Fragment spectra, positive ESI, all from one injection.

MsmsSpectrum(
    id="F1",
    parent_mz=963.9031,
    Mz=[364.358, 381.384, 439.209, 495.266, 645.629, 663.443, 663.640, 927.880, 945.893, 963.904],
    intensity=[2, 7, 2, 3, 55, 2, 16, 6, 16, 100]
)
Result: Mass differences fit H2O to 945.893, 2 H2O to 927.880. No formula scored well. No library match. RT = 651 s

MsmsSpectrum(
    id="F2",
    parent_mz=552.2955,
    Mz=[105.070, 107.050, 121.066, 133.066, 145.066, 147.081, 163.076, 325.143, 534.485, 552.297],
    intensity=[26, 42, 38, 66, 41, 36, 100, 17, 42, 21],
    annotation=["C8H9+", "C7H7O+", "", "C9H9O+", "", "C10H11O+", "C10H11O2+", "C20H21O4+", "", "C32H42NO7+ (precursor)"]
)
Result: Best ion formula, uncertain: C32H42NO7+. (p = 0.80). RT = 634 s

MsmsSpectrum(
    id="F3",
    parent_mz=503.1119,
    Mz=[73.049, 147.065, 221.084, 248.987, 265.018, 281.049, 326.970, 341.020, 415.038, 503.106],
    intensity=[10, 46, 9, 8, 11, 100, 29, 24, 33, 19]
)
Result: Likely siloxane background ion. (p = 0.95). RT = 629 s

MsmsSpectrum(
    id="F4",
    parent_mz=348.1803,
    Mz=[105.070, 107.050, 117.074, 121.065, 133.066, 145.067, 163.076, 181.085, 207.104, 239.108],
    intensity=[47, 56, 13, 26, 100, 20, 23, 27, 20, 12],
    annotation=["C8H9+", "C7H7O+", "", "C8H9O+", "C9H9O+", "", "C10H11O2+", "C10H13O3+", "", "C16H15O2+"]
)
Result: Ion C19H26NO5+, likely [M+NH4]+ of C19H22O5; structure open. (p = 0.74). RT = 642 s.
Candidates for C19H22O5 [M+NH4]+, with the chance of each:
OCC(O)COc1ccc(Cc2ccc(OCC3CO3)cc2)cc1 0.14
OCC(O)COc1ccccc1Cc1ccccc1OCC1CO1 0.06
OCC(O)COc1ccccc1Cc1ccc(OCC2CO2)cc1 0.05
other 0.75

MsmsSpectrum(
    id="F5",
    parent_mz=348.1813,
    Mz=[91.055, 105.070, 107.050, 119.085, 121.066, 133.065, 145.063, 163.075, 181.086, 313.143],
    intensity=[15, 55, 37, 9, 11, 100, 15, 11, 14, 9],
    annotation=["C7H7+", "C8H9+", "C7H7O+", "C9H11+", "C8H9O+", "C9H9O+", "", "C10H11O2+", "C10H13O3+", "C19H21O4+ (H2O + NH3 lost)"]
)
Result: Ion C19H26NO5+, likely [M+NH4]+ of C19H22O5; structure open. (p = 0.74). RT = 639 s.
Candidates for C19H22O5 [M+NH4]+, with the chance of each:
OCC(O)COc1ccc(Cc2ccc(OCC3CO3)cc2)cc1 0.14
OCC(O)COc1ccccc1Cc1ccccc1OCC1CO1 0.06
OCC(O)COc1ccccc1Cc1ccc(OCC2CO2)cc1 0.05
other 0.75

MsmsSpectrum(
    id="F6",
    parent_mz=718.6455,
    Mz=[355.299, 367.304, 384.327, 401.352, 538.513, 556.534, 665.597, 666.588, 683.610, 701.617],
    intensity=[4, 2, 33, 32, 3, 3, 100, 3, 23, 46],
    annotation=["", "", "C26H42NO+", "C26H45N2O+", "", "", "C44H77N2O2+ (2 H2O + NH3 lost)", "", "C44H79N2O3+ (H2O + NH3 lost)", "C44H81N2O4+ (NH3 lost)"]
)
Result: Ion C44H84N3O4+, likely [M+NH4]+ of C44H80N2O4; structure open. (p = 0.72). RT = 644 s.
Candidates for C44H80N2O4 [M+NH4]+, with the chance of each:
CCCCCCC(O)CCCCCCCCCCC(=O)NCc1cccc(CNC(=O)CCCCCCCCCCC(O)CCCCCC)c1 0.30
CCCCCCC(O)CCCCCCCCCCC(=O)NCc1ccc(CNC(=O)CCCCCCCCCCC(O)CCCCCC)cc1 0.08
other 0.62

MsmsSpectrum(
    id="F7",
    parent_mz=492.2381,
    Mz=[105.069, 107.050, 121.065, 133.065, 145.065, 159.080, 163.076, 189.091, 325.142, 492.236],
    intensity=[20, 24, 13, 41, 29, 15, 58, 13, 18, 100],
    annotation=["C8H9+", "C7H7O+", "C8H9O+", "C9H9O+", "C10H9O+", "C11H11O+", "C10H11O2+", "C12H13O2+", "C20H21O4+", "C29H34NO6+ (precursor)"]
)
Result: Ion C29H34NO6+, likely [M+NH4]+ of C29H30O6; structure open. (p = 0.95). RT = 638 s.
Candidates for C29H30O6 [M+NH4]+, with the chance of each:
c1ccc(OCC2CO2)c(Cc2cccc(Cc3ccccc3OCC3CO3)c2OCC2CO2)c1 0.09
CC(c1ccc(OCC2CO2)cc1)(c1ccc(OCC2CO2)cc1)c1ccc(OCC2CO2)cc1 0.06
c1cc(OCC2CO2)ccc1Cc1ccc(Cc2ccc(OCC3CO3)cc2)c(OCC2CO2)c1 0.04
other 0.81

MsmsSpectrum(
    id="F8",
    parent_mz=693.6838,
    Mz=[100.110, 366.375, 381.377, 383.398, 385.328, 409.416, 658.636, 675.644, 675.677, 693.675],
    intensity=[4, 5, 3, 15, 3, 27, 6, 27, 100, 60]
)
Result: Candidate ion formulas, none certain: C44H89N2O3+ (61% of fragment height). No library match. RT = 646 s

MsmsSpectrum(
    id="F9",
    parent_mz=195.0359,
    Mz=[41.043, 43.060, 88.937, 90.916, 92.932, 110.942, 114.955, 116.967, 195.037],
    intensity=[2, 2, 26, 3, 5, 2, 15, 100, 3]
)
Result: Likely inorganic or metal-containing ion. (p = 0.80). RT = 638 s

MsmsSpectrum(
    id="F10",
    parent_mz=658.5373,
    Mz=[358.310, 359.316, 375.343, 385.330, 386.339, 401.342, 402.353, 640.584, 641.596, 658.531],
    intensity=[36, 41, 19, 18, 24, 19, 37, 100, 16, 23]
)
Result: Best ion formula, uncertain: C41H72NO5+. A better scan would help confirm this. RT = 647 s

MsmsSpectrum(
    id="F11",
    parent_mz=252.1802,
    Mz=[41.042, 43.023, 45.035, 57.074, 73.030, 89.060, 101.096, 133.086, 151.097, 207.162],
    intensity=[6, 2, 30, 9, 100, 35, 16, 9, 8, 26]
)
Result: The ion is C11H26NO5+. This ion alone may not settle the call. Some main peaks are unassigned, so the spectrum may be mixed. RT = 640 s

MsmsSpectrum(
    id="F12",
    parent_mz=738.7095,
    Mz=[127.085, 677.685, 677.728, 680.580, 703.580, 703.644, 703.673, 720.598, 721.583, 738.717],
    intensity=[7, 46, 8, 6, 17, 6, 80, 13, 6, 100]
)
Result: Mass differences fit H2O + NH3 to 703.673. Candidate ion formulas, none certain: C50H92NO2+ (40% of fragment height). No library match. RT = 625 s

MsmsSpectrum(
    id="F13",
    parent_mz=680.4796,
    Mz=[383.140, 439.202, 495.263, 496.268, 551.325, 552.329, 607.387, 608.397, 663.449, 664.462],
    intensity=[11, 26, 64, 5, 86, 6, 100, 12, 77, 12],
    annotation=["C22H24O4P+", "C26H32O4P+", "C30H40O4P+", "", "C34H48O4P+", "", "", "C38H57O4P+•", "", "C42H65O4P+•"]
)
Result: The ion is C42H67NO4P+. (p = 0.91). RT = 653 s

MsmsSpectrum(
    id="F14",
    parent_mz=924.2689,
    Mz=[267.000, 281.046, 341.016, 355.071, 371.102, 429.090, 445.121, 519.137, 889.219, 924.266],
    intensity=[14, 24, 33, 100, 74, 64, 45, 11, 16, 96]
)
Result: Likely siloxane background ion. (p = 0.95). RT = 622 s

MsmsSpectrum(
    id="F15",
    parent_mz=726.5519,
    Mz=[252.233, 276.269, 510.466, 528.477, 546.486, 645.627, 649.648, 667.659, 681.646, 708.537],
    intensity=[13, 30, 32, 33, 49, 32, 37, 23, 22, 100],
    annotation=["C16H30NO+", "C19H34N+", "", "C35H62NO2+", "", "", "", "", "", "C41H74NO8+ (H2O lost)"]
)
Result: Ion C41H76NO9+, likely [M+H]+ of C41H75NO9; structure open. (p = 0.99). RT = 631 s

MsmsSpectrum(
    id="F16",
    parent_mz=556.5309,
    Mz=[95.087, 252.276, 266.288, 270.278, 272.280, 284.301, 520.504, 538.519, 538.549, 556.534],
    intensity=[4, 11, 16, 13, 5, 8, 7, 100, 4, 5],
    annotation=["", "", "", "C17H36NO+", "", "", "", "C34H68NO3+ (H2O lost)", "", "C34H70NO4+ (precursor)"]
)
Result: Probably Cer 34:0;O3, C34H69NO4, as [M+H]+. A better scan would help confirm this. (p = 0.85). RT = 649 s

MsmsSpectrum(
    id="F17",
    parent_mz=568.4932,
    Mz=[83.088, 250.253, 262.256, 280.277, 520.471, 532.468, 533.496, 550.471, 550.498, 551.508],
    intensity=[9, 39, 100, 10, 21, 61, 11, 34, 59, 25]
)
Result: Best ion formula, uncertain: C34H66NO5+. A better scan would help confirm this. Some main peaks are unassigned, so the spectrum may be mixed. RT = 626 s

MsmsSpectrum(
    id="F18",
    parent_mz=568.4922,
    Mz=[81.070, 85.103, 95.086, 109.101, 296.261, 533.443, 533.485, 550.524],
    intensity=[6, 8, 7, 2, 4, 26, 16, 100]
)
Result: Low-mass fragments fit 95.086 C7H11+, 81.070 C6H9+. No formula scored well. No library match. RT = 645 s

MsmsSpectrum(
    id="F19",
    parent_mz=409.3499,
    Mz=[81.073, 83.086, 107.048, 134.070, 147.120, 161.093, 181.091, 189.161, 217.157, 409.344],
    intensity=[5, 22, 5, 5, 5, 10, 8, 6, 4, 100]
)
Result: Low-mass fragments fit 83.086 C6H11+. No formula scored well. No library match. RT = 628 s

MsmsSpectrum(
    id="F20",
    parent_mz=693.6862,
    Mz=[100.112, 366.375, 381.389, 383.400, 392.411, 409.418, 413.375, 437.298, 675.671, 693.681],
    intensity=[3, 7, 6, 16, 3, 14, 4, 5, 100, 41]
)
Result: Ion C44H89N2O3+, likely [M+H]+ of C44H88N2O3; structure open. RT = 647 s

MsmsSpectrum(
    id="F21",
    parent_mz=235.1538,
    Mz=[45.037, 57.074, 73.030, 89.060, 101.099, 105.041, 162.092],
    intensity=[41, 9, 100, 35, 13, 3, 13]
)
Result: The ion is C11H23O5+. A better scan would help confirm this. Some main peaks are unassigned, so the spectrum may be mixed. RT = 642 s

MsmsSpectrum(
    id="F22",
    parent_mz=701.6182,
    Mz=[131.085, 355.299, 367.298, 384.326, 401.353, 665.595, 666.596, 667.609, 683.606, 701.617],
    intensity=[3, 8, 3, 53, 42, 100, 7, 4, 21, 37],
    annotation=["", "C25H39O+", "", "C26H42NO+", "C26H45N2O+", "C44H77N2O2+ (2 H2O lost)", "", "", "C44H79N2O3+ (H2O lost)", "C44H81N2O4+ (precursor)"]
)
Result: Tentatively CCCCCCC(O)CCCCCCCCCCC(=O)NCc1cccc(CNC(=O)CCCCCCCCCCC(O)CCCCCC)c1 or a related isomer (C44H80N2O4, [M+H]+). (p = 0.55). RT = 636 s.
Candidates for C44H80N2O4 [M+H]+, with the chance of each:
CCCCCCC(O)CCCCCCCCCCC(=O)NCc1cccc(CNC(=O)CCCCCCCCCCC(O)CCCCCC)c1 0.55
CCCCCCC(O)CCCCCCCCCCC(=O)NCc1ccc(CNC(=O)CCCCCCCCCCC(O)CCCCCC)cc1 0.05
other 0.40

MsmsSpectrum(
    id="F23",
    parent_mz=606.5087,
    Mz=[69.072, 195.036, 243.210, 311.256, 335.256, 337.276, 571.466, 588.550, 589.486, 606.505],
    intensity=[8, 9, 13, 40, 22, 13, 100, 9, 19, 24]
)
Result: The ion is C37H68NO5+. A better scan would help confirm this. RT = 638 s

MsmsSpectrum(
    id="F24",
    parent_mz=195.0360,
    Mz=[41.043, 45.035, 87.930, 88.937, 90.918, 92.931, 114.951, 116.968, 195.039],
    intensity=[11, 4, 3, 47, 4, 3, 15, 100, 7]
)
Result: Likely inorganic or metal-containing ion. (p = 0.80). RT = 642 s

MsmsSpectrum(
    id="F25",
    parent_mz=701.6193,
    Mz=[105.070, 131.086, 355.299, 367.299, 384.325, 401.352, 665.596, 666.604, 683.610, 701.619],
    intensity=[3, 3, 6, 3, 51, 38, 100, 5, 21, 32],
    annotation=["", "", "C25H39O+", "", "C26H42NO+", "C26H45N2O+", "C44H77N2O2+ (2 H2O lost)", "", "C44H79N2O3+ (H2O lost)", "C44H81N2O4+ (precursor)"]
)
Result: Tentatively CCCCCCC(O)CCCCCCCCCCC(=O)NCc1cccc(CNC(=O)CCCCCCCCCCC(O)CCCCCC)c1 or a related isomer (C44H80N2O4, [M+H]+). (p = 0.55). RT = 643 s.
Candidates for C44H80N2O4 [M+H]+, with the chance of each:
CCCCCCC(O)CCCCCCCCCCC(=O)NCc1cccc(CNC(=O)CCCCCCCCCCC(O)CCCCCC)c1 0.55
CCCCCCC(O)CCCCCCCCCCC(=O)NCc1ccc(CNC(=O)CCCCCCCCCCC(O)CCCCCC)cc1 0.05
other 0.40

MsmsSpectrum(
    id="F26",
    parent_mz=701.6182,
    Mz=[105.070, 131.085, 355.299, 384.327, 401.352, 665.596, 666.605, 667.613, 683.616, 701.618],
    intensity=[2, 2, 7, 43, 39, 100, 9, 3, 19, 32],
    annotation=["", "", "C25H39O+", "C26H42NO+", "C26H45N2O+", "C44H77N2O2+ (2 H2O lost)", "", "", "", "C44H81N2O4+ (precursor)"]
)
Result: Tentatively CCCCCCC(O)CCCCCCCCCCC(=O)NCc1cccc(CNC(=O)CCCCCCCCCCC(O)CCCCCC)c1 or a related isomer (C44H80N2O4, [M+H]+). (p = 0.55). RT = 640 s.
Candidates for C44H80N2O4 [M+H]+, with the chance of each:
CCCCCCC(O)CCCCCCCCCCC(=O)NCc1cccc(CNC(=O)CCCCCCCCCCC(O)CCCCCC)c1 0.55
CCCCCCC(O)CCCCCCCCCCC(=O)NCc1ccc(CNC(=O)CCCCCCCCCCC(O)CCCCCC)cc1 0.05
other 0.40

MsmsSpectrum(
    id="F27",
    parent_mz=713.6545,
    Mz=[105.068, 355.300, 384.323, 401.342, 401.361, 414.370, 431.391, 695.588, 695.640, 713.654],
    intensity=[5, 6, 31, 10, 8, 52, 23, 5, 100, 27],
    annotation=["", "C25H39O+", "", "C27H45O2+", "", "", "C29H51O2+", "", "C46H83N2O2+ (H2O lost)", "C46H85N2O3+ (precursor)"]
)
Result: Best ion formula, uncertain: C46H85N2O3+. (p = 0.65). RT = 656 s

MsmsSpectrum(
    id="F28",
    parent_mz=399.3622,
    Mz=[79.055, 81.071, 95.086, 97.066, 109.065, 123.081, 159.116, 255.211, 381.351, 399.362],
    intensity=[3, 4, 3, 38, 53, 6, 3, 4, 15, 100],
    annotation=["C6H7+", "C6H9+", "C7H11+", "C6H9O+", "C7H9O+", "C8H11O+", "C12H15+", "C19H27+", "C28H45+ (H2O lost)", "C28H47O+ (precursor)"]
)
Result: [M+H]+ of C28H46O; best candidate, uncertain: campest-4-en-3-one, CC(C)C(C)CCC(C)C1CCC2C3CCC4=CC(=O)CCC4(C)C3CCC12C. Class: Steroids and steroid derivatives. (p = 0.70). RT = 636 s.
Candidates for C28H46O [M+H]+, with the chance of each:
campest-4-en-3-one, CC(C)C(C)CCC(C)C1CCC2C3CCC4=CC(=O)CCC4(C)C3CCC12C 0.70
CCC(C)CCCC(C)C1CCC2C3CCC4=CC(=O)CCC4(C)C3CCC12C 0.03
other 0.27

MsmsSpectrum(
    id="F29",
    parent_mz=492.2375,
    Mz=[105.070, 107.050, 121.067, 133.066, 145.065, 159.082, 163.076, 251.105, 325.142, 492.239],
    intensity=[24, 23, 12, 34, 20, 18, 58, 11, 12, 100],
    annotation=["C8H9+", "", "", "C9H9O+", "C10H9O+", "", "C10H11O2+", "C17H15O2+", "C20H21O4+", "C29H34NO6+ (precursor)"]
)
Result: Ion C29H34NO6+, likely [M+NH4]+ of C29H30O6; structure open. (p = 0.94). RT = 640 s.
Candidates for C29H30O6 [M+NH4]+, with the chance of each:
c1ccc(OCC2CO2)c(Cc2cccc(Cc3ccccc3OCC3CO3)c2OCC2CO2)c1 0.09
CC(c1ccc(OCC2CO2)cc1)(c1ccc(OCC2CO2)cc1)c1ccc(OCC2CO2)cc1 0.06
c1cc(OCC2CO2)ccc1Cc1ccc(Cc2ccc(OCC3CO3)cc2)c(OCC2CO2)c1 0.04
other 0.81

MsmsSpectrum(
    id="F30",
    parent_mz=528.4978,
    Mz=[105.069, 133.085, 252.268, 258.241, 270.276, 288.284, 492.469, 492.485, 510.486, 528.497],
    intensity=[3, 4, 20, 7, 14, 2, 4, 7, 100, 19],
    annotation=["", "", "C17H34N+", "C15H32NO2+", "", "", "", "", "C32H64NO3+ (H2O lost)", "C32H66NO4+ (precursor)"]
)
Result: A weak lead: Cer 32:0;O3, C32H65NO4, [M+H]+. (p = 0.59). RT = 639 s

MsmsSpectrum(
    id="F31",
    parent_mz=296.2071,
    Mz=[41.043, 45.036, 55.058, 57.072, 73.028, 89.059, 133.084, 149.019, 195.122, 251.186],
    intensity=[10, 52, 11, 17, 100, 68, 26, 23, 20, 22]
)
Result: Mass differences fit CH3NO to 251.186. Low-mass fragments fit 89.059 C4H9O2+, 73.028 C3H5O2+. Often a marker: 89.059 (polyethylene glycol unit); isomers are possible. No formula scored well. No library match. RT = 620 s

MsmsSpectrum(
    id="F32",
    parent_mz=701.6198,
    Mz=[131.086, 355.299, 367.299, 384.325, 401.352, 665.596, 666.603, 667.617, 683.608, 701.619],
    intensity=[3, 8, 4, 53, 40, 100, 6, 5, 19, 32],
    annotation=["", "C25H39O+", "C26H39O+", "C26H42NO+", "C26H45N2O+", "C44H77N2O2+ (2 H2O lost)", "", "", "C44H79N2O3+ (H2O lost)", "C44H81N2O4+ (precursor)"]
)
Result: Tentatively CCCCCCC(O)CCCCCCCCCCC(=O)NCc1cccc(CNC(=O)CCCCCCCCCCC(O)CCCCCC)c1 or a related isomer (C44H80N2O4, [M+H]+). (p = 0.55). RT = 634 s.
Candidates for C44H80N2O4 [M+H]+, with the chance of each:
CCCCCCC(O)CCCCCCCCCCC(=O)NCc1cccc(CNC(=O)CCCCCCCCCCC(O)CCCCCC)c1 0.55
CCCCCCC(O)CCCCCCCCCCC(=O)NCc1ccc(CNC(=O)CCCCCCCCCCC(O)CCCCCC)cc1 0.05
other 0.40

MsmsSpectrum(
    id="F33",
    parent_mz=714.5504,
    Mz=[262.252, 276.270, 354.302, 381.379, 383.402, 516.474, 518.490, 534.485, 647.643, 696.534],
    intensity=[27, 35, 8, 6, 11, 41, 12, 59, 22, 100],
    annotation=["C18H32N+", "C19H34N+", "C21H40NO3+", "", "", "", "C34H64NO2+", "C34H64NO3+", "", ""]
)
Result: The ion is C40H76NO9+. (p = 0.99). RT = 630 s

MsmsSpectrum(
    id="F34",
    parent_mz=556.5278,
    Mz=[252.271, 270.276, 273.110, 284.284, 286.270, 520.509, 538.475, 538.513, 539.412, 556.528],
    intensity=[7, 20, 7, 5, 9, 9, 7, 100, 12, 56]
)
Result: The ion is C34H70NO4+. RT = 644 s

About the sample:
Source given for the study: unidentified soil organisms
MS platform: TripleTOF 5600
Study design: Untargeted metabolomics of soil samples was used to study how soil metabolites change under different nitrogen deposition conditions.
Method: positive mode, TripleTOF 5600
Material: soil
Dataset: Nitrogen deposition soil samples
